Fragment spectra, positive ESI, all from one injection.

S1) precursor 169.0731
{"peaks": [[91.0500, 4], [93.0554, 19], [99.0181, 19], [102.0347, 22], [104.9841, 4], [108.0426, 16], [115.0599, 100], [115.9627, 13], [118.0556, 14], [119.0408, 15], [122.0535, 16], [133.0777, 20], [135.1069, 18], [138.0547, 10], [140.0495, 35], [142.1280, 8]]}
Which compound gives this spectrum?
The ion is C9H10N2Na+. Another ion of the same compound would help confirm this. Some main peaks are unassigned, so the spectrum may be mixed. tR 325 s.

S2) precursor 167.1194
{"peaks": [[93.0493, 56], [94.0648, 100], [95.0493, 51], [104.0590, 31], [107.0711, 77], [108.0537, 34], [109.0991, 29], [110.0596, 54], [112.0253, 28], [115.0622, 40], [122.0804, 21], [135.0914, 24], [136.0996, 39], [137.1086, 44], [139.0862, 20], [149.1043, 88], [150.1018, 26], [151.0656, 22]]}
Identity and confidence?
Best ion formula, uncertain: C9H15N2O+. tR 319 s.
Annotated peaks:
- 94.0648 C6H8N+
- 95.0493 C6H7O+
- 109.0991 C8H13+
- 110.0596 C6H8NO+
- 135.0914 C8H11N2+
- 137.1086 C8H13N2+
- 139.0862 C7H11N2O+

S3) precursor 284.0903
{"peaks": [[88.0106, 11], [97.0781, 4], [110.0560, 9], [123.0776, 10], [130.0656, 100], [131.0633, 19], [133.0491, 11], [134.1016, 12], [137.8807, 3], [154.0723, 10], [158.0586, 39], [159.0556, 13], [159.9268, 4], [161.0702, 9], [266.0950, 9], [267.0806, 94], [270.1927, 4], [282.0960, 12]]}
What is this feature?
Best ion formula, uncertain: C16H14NO4+. A better scan would help confirm this. tR 319 s.

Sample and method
Organism or sample type: Bacteria (unidentified marine isolate)
MS platform: micrOTOF-Q II
Medium: A1 liquid medium
Insecticidal activity class: C
Method: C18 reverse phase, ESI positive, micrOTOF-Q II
Material: bacterial culture extract
Extract: ethyl acetate
Study: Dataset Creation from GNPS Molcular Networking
